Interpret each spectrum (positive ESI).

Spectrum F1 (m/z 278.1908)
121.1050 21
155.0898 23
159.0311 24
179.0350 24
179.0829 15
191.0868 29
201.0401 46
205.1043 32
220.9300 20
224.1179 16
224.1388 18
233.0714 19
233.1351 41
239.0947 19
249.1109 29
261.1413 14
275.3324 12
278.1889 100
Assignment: Composition C20H24N+; not identified further. This scan alone may not settle the call. Much of the strong signal is not assigned to this ion. Observed at 4.6 min.

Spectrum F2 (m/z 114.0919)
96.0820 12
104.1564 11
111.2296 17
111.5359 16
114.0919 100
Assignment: Precursor loses H2O to 96.0820. Composition C6H12NO+; not identified further. This scan alone may not settle the call. Observed at 4.7 min.

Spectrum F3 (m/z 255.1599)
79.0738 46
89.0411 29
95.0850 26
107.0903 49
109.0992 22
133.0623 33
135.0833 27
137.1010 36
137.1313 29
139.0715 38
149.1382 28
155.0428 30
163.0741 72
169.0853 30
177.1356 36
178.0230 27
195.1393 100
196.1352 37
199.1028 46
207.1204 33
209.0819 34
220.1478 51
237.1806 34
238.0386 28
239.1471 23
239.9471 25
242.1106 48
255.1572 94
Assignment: Precursor loses C2H4O2 to 195.1393. By mass alone: 95.0850 C7H11+. No confident formula. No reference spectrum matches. Observed at 4.7 min.

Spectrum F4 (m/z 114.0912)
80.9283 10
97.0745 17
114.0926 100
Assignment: Composition C6H12NO+; not identified further. This scan alone may not settle the call. Observed at 4.7 min.

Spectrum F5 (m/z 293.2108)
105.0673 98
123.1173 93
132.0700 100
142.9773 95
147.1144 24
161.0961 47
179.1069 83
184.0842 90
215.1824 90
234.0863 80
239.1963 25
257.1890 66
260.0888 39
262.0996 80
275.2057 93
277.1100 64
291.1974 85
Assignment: Precursor loses 2 H2O to 257.1890. By mass alone: 123.1173 C9H15+. No confident formula. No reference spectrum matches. Observed at 4.7 min.

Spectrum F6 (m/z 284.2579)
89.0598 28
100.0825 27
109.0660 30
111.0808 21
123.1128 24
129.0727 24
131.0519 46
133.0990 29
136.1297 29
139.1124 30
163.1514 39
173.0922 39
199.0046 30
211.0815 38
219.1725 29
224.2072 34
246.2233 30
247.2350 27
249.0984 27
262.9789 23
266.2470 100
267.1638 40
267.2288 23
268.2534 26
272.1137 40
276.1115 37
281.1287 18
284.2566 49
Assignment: Precursor loses H2O to 266.2470. Ion formula probably C17H34NO2+. Much of the strong signal is not assigned to this ion. Observed at 4.7 min.

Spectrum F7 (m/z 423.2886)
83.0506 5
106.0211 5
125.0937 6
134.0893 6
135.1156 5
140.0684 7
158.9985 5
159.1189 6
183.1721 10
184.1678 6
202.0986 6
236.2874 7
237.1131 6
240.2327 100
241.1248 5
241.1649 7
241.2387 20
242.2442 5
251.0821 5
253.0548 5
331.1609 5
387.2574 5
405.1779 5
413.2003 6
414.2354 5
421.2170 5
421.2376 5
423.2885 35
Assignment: [M+H]+ of C20H42N2O5S; probably CCCCCCCCCCCC(=O)NCCC[N+](C)(C)CC(O)CS(=O)(=O)[O-] or a near isomer. Estimated probability 0.71. Observed at 4.7 min.
Chance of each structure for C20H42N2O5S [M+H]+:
CCCCCCCCCCCC(=O)NCCC[N+](C)(C)CC(O)CS(=O)(=O)[O-] 71%
other 29%

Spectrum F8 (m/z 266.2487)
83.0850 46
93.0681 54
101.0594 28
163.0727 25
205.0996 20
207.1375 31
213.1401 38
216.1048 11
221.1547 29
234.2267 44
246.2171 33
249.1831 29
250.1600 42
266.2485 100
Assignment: Ion formula probably C17H32NO+. May be an in-source fragment. Much of the strong signal is not assigned to this ion. Observed at 4.7 min.

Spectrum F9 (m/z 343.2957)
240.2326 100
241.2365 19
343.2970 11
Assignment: Composition C19H39N2O3+; not identified further. Likely class: Carboxylic acids and derivatives. This scan alone may not settle the call. Estimated probability 0.94. Observed at 4.7 min.

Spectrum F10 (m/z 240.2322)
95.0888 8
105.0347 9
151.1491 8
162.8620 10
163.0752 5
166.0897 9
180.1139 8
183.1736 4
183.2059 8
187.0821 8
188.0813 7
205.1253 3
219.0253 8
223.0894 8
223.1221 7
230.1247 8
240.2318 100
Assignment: Ion formula probably C15H30NO+. May be an in-source fragment. Observed at 4.8 min.

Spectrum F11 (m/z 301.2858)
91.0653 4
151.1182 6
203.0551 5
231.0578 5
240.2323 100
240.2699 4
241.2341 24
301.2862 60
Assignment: Formula candidates: C17H37N2O2+ (score 0.09, explains 31%). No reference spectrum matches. Observed at 4.9 min.

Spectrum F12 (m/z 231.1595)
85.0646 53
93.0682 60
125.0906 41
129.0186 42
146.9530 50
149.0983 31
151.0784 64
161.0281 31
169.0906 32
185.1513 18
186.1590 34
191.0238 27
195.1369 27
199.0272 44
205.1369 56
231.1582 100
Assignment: Precursor loses 2 H2O to 195.1369. Composition C12H23O4+; not identified further. This scan alone may not settle the call. Much of the strong signal is not assigned to this ion. Observed at 4.9 min.

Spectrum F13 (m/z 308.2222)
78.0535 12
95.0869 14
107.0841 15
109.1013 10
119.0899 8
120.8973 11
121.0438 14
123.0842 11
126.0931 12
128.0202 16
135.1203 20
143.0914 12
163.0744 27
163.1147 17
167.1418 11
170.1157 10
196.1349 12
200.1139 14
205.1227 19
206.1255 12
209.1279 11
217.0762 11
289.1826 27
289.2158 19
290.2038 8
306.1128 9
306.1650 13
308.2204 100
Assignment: Composition C18H30NO3+; not identified further. Observed at 4.9 min.

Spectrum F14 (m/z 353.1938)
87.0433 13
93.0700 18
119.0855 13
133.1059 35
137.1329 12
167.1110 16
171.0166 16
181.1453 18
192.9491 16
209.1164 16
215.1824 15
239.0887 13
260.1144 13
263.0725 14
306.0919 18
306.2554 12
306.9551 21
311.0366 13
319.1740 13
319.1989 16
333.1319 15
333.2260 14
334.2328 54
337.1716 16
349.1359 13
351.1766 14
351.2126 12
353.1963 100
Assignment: By mass alone: 137.1329 C10H17+, 119.0855 C9H11+, 93.0700 C7H9+. No confident formula. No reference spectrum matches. Observed at 4.9 min.

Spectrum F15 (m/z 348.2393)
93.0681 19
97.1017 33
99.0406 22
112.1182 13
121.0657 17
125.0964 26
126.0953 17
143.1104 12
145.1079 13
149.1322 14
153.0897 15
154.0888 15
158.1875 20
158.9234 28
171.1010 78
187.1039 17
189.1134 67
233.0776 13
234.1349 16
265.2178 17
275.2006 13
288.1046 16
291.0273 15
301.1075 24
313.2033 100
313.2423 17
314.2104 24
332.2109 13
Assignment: By mass alone: 149.1322 C11H17+, 145.1079 C5H13N4O+, 125.0964 C8H13O+, 97.1017 C7H13+. No confident formula. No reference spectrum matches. Observed at 4.9 min.

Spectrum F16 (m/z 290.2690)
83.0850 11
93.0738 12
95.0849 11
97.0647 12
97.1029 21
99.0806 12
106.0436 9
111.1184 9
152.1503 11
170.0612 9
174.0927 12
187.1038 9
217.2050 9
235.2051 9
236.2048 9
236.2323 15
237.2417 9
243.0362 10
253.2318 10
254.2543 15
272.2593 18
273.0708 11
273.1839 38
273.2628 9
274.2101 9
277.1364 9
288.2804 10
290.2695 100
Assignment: Ion formula probably C16H36NO3+. This ion alone may not settle the call. Observed at 4.9 min.

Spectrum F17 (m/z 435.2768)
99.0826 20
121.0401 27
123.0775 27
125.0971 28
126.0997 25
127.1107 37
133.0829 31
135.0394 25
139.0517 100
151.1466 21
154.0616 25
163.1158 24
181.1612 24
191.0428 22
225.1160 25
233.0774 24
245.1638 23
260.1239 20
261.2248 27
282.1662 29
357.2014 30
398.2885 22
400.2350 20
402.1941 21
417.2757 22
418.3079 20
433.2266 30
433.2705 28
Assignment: No confident formula. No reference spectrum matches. Observed at 4.9 min.

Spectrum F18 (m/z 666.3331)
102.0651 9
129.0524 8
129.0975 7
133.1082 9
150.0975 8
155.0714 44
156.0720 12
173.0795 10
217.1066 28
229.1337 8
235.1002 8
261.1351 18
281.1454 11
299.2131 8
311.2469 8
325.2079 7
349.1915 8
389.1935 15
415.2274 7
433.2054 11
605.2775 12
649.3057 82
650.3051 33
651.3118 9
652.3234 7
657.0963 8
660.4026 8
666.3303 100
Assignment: Precursor loses NH3 to 649.3057. Composition C30H52NO15+; not identified further. This scan alone may not settle the call. Observed at 5.0 min.

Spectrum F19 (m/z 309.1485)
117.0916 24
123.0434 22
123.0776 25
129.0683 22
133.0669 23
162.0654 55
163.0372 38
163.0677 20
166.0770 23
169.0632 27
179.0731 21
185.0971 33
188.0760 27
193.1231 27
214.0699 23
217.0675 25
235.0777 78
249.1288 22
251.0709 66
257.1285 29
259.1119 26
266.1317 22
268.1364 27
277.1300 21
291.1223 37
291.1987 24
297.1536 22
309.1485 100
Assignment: Ion formula probably C20H21O3+. This scan alone may not settle the call. Much of the strong signal is not assigned to this ion. Observed at 5.0 min.

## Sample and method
Species: Homo sapiens
Acquired on: maXis
Study design: Skin swabs from a single volunteer were collected at psoriasis lesions and at nearby healthy skin to compare skin metabolites. The design is a pilot observational comparison of lesional versus healthy skin, with blanks and empty swabs.
Sample metadata: extract: ethanol-water (1:1); method: C18 reverse phase, ESI positive, maXis; clinical group: healthy; material: skin swab
Study: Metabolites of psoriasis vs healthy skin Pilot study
